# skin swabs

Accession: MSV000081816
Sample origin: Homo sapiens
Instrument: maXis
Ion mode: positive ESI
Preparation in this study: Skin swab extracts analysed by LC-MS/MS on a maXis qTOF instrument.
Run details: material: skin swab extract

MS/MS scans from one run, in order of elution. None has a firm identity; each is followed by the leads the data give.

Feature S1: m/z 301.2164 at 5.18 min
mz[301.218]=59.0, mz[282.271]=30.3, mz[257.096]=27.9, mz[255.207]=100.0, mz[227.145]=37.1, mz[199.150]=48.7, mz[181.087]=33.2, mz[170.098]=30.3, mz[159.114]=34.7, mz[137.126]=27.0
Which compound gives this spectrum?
Ion formula probably C20H29O2+. Some main peaks are unassigned, so the spectrum may be mixed.

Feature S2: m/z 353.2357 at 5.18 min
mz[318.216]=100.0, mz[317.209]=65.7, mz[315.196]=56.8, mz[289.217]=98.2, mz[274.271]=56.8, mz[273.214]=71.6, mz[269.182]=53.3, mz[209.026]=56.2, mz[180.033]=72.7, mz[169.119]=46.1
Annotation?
Ion formula probably C20H33O5+. This scan alone may not settle the call. Some main peaks are unassigned, so the spectrum may be mixed.

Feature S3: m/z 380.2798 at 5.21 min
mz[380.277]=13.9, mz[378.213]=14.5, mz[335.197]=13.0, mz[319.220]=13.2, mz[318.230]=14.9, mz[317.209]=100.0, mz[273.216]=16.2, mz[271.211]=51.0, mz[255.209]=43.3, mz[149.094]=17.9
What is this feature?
Ion formula probably C22H38NO4+.
Fragment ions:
- m/z 380.277 C22H38NO4+ precursor
- m/z 317.209 C20H29O3+ (C2H9NO lost)
- m/z 255.209 C19H27+ (C3H11NO4 lost)

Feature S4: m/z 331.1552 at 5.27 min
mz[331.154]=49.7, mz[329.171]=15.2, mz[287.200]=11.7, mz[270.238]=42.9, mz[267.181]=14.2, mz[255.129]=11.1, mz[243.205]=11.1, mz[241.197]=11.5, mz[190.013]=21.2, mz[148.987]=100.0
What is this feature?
The ion is C14H28NaO5S+. Another ion of the same compound would help confirm this.

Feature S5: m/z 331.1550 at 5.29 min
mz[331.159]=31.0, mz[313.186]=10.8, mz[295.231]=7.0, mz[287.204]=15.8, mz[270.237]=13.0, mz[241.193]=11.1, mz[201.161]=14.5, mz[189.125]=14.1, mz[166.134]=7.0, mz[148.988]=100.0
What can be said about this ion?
Ion C14H28NaO5S+, likely [M+Na]+ of C14H28O5S; structure open. Another ion of the same compound would help confirm this.

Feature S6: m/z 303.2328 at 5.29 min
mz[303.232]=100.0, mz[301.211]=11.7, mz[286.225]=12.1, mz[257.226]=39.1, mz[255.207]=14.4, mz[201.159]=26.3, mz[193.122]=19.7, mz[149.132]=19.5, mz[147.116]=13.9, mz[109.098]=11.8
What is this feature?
The ion is C20H31O2+.

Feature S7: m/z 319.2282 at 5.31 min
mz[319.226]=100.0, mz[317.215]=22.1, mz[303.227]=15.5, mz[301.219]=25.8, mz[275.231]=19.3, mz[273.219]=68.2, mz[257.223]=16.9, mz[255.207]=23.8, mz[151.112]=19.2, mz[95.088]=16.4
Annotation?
Ion formula probably C20H31O3+.

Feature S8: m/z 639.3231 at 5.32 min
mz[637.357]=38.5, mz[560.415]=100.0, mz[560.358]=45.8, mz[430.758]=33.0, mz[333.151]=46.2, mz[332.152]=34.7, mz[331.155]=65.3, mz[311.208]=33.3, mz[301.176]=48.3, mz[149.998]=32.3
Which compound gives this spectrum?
Ion formula probably C28H56NaO10S2+. This scan alone may not settle the call.
Fragment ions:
- m/z 311.208 C14H31O7+

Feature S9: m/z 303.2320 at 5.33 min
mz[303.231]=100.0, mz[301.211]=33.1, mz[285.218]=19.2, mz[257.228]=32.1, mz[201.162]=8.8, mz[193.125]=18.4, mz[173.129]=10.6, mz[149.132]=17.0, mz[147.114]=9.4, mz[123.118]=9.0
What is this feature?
The ion is C20H31O2+.

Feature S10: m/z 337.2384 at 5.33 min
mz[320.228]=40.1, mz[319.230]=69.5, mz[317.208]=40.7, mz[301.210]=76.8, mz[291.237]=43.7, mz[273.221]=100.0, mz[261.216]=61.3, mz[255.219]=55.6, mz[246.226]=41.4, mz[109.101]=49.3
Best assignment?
Losses from the precursor: H2O to 319.230, CH2O2 + H2O to 273.221.

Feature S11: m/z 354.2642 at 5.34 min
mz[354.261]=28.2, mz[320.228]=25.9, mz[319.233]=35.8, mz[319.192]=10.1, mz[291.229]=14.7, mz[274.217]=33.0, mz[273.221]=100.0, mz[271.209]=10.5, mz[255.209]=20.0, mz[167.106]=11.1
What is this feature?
Ion formula probably C20H36NO4+.
Fragment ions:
- m/z 354.261 C20H36NO4+ precursor
- m/z 291.229 C19H31O2+ (CH5NO2 lost)
- m/z 274.217 C18H28NO+ (C2H8O3 lost)
- m/z 273.221 C19H29O+ (CH7NO3 lost)
- m/z 255.209 C19H27+ (CH9NO4 lost)
- m/z 167.106 C10H15O2+ (C10H21NO2 lost)

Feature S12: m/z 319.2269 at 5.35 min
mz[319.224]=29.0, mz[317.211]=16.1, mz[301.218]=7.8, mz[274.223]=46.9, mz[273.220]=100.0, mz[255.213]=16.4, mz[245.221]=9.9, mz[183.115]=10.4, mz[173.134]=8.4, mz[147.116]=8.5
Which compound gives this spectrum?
Ion C20H31O3+, likely [M+H]+ of C20H30O3; structure open.
Chance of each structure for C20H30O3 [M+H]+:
- Isosteviol, CC12CCC3C(CCC4C(C)(C(=O)O)CCCC34C)(CC1=O)C2 (12%)
- not listed (88%)
Fragment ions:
- m/z 319.224 C20H31O3+ precursor
- m/z 301.218 C20H29O2+ (H2O lost)
- m/z 273.220 C19H29O+ (CH2O2 lost)
- m/z 255.213 C19H27+ (CH2O2 + H2O lost)
- m/z 173.134 C13H17+ (C7H14O3 lost)
- m/z 147.116 C11H15+ (C9H16O3 lost)

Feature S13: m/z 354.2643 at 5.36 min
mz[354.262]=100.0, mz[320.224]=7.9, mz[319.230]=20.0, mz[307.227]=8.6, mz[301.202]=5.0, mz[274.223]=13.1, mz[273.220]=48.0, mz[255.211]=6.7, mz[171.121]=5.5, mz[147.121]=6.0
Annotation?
Ion formula probably C20H36NO4+.
Fragment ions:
- m/z 354.262 C20H36NO4+ precursor
- m/z 320.224 C19H30NO3+ (CH6O lost)
- m/z 319.230 C20H31O3+ (H2O + NH3 lost)
- m/z 307.227 C19H31O3+ (CH5NO lost)
- m/z 273.220 C19H29O+ (CH7NO3 lost)
- m/z 255.211 C19H27+ (CH9NO4 lost)

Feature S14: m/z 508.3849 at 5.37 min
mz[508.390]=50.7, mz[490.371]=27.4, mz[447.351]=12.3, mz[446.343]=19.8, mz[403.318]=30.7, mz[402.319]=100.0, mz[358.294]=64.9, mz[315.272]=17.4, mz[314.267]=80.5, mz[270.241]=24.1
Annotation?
Losses from the precursor: H2O to 490.371.

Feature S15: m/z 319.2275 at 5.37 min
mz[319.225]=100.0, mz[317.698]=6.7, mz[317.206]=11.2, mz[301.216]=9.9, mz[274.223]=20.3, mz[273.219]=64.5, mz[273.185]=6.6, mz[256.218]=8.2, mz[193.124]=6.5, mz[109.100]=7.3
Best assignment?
Ion C20H31O3+, likely [M+H]+ of C20H30O3; structure open.
Chance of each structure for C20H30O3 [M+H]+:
- Isosteviol, CC12CCC3C(CCC4C(C)(C(=O)O)CCCC34C)(CC1=O)C2 (12%)
- not listed (88%)
Fragment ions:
- m/z 319.225 C20H31O3+ precursor
- m/z 301.216 C20H29O2+ (H2O lost)
- m/z 273.219 C19H29O+ (CH2O2 lost)
- m/z 273.185 C18H25O2+ (C2H6O lost)
- m/z 109.100 C8H13+

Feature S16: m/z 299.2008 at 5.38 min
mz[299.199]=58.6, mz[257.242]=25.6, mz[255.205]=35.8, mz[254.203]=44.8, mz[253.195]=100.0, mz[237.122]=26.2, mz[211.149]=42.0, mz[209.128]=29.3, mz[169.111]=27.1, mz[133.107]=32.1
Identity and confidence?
Ion C20H27O2+, likely [M+H]+ of C20H26O2; structure open.

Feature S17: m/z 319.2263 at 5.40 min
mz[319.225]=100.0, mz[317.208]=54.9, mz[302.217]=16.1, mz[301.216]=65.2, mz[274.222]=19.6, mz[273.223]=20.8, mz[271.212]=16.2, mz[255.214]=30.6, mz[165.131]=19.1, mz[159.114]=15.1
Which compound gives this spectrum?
The ion is C20H31O3+.

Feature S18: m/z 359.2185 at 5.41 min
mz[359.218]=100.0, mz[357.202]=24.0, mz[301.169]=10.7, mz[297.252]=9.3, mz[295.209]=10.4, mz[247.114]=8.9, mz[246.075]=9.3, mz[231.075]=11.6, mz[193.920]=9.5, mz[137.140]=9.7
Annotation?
Ion formula probably C20H32NaO4+. This scan alone may not settle the call.

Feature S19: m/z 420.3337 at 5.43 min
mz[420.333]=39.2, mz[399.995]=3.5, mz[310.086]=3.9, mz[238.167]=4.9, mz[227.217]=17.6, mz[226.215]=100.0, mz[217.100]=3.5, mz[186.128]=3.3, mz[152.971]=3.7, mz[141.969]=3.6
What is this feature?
[M+H]+ of C22H45NO6; a weak lead is CCCCCCCCCCCC(=O)NCCOCCOCCOCCOCCO or something close to it. This scan alone may not settle the call.
Chance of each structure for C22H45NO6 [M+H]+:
- CCCCCCCCCCCC(=O)NCCOCCOCCOCCOCCO (65%)
- not listed (35%)
Fragment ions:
- m/z 420.333 C22H46NO6+ precursor
- m/z 238.167 C10H24NO5+ (C12H22O lost)
- m/z 226.215 C14H28NO+ (C8H18O5 lost)

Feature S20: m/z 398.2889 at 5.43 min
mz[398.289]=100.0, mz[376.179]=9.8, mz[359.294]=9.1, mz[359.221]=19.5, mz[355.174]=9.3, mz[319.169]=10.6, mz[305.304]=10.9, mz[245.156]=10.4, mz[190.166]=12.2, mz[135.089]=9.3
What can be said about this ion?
The ion is C20H41NNaO5+. Another ion of the same compound would help confirm this.

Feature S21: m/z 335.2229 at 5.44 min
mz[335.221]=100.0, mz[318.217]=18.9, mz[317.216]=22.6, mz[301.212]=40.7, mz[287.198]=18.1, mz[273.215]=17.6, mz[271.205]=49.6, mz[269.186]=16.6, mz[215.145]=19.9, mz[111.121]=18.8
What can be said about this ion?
Ion C20H31O4+, likely [M+H]+ of C20H30O4; structure open.
Fragment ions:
- m/z 335.221 C20H31O4+ precursor
- m/z 287.198 C19H27O2+ (CH4O2 lost)
- m/z 271.205 C19H27O+ (CH2O2 + H2O lost)
- m/z 215.145 C15H19O+ (C5H12O3 lost)

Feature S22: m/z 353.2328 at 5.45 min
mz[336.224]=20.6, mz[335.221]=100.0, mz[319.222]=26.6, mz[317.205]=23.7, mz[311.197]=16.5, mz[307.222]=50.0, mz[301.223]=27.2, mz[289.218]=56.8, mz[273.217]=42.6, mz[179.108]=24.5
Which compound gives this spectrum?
Ion C20H33O5+, likely [M+H]+ of C20H32O5; structure open.

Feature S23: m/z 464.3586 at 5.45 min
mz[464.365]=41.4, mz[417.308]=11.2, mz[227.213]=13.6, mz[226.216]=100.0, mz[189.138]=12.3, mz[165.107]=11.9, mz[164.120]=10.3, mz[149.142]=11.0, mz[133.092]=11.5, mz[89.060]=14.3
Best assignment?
Likely CCCCCCCCCCCC(=O)NCCOCCOCCOCCOCCOCCO or a close isomer (C24H49NO7, [M+H]+). This scan alone may not settle the call.
Chance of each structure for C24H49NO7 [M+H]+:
- CCCCCCCCCCCC(=O)NCCOCCOCCOCCOCCOCCO (74%)
- not listed (26%)
Fragment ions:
- m/z 226.216 C14H28NO+

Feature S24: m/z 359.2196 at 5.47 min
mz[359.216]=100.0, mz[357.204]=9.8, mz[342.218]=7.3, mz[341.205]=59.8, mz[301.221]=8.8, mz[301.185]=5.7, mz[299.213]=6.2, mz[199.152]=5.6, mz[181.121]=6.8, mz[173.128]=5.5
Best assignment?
Ion C20H32NaO4+, likely [M+Na]+ of C20H32O4; structure open.
Fragment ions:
- m/z 359.216 C20H32NaO4+ precursor
- m/z 341.205 C20H30NaO3+ (H2O lost)

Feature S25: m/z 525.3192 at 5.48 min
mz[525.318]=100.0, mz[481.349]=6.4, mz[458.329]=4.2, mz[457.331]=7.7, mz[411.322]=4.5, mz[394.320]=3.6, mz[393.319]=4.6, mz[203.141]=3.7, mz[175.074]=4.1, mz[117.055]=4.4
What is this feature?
Ion formula probably C30H46NaO6+. Another ion of the same compound would help confirm this.
Fragment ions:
- m/z 525.318 C30H46NaO6+ precursor
- m/z 393.319 C28H41O+ (C2H5NaO5 lost)
- m/z 117.055 C5H9O3+

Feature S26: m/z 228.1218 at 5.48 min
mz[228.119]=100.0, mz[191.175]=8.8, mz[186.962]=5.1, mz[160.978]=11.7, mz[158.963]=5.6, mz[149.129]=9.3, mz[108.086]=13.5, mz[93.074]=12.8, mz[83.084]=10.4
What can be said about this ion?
Ion formula probably C9H19NNaO4+. Another ion of the same compound would help confirm this.

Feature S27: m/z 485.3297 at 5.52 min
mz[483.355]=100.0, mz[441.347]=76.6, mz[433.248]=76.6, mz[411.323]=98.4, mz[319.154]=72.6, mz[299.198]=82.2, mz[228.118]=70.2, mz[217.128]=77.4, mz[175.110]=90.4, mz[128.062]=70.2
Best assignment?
Ion formula probably C30H45O5+. This scan alone may not settle the call. Some main peaks are unassigned, so the spectrum may be mixed.

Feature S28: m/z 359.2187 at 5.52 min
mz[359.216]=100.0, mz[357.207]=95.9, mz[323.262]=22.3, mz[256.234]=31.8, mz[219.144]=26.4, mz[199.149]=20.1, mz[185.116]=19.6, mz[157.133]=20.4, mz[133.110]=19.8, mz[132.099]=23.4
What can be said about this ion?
Ion formula probably C20H32NaO4+. This scan alone may not settle the call.

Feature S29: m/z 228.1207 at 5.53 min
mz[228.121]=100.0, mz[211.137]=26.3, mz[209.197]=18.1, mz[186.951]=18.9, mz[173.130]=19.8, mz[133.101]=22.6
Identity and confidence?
The ion is C9H19NNaO4+. Another ion of the same compound would help confirm this.

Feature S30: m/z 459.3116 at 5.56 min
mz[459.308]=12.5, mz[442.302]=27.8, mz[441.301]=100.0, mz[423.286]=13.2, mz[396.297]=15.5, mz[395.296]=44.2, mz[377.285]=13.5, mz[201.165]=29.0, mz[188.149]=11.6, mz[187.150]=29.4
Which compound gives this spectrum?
Ion C28H43O5+, likely [M+H]+ of C28H42O5; structure open.
Fragment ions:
- m/z 459.308 C28H43O5+ precursor
- m/z 441.301 C28H41O4+ (H2O lost)
- m/z 423.286 C28H39O3+ (2 H2O lost)
- m/z 395.296 C27H39O2+ (CH2O2 + H2O lost)
- m/z 377.285 C27H37O+ (CH6O4 lost)
- m/z 201.165 C15H21+
- m/z 187.150 C14H19+

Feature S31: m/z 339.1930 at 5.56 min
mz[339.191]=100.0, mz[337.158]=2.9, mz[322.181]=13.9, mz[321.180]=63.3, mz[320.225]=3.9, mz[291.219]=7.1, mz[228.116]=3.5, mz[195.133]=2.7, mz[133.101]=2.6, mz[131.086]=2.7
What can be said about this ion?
Ion C20H28NaO3+, likely [M+Na]+ of C20H28O3; structure open. This scan alone may not settle the call.
Chance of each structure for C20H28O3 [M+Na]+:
- CC(C)(O)c1ccc2c(c1)CCC1C(C)(C(=O)O)CCCC21C (16%)
- CC(C)c1ccc2c(c1)C(O)CC1C(C)(C(=O)O)CCCC21C (8%)
- not listed (76%)
Fragment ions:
- m/z 339.191 C20H28NaO3+ precursor
- m/z 321.180 C20H26NaO2+ (H2O lost)
- m/z 133.101 C10H13+
- m/z 131.086 C10H11+

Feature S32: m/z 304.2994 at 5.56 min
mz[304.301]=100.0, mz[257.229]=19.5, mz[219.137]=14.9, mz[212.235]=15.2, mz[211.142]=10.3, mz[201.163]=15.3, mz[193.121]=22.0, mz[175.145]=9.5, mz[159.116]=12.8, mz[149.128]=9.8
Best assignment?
Ion formula probably C21H38N+. This scan alone may not settle the call.

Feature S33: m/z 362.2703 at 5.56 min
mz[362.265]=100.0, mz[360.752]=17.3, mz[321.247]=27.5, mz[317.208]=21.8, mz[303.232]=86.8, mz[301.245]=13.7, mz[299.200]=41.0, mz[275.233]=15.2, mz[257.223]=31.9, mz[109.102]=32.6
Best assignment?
Ion formula probably C22H36NO3+.
Fragment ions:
- m/z 362.265 C22H36NO3+ precursor
- m/z 317.208 C20H29O3+ (C2H7N lost)
- m/z 303.232 C20H31O2+ (C2H5NO lost)
- m/z 299.200 C20H27O2+ (C2H9NO lost)
- m/z 109.102 C8H13+

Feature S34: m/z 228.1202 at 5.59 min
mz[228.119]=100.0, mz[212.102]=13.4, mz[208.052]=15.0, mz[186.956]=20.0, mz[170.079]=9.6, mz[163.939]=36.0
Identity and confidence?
Ion formula probably C9H19NNaO4+. Another ion of the same compound would help confirm this.
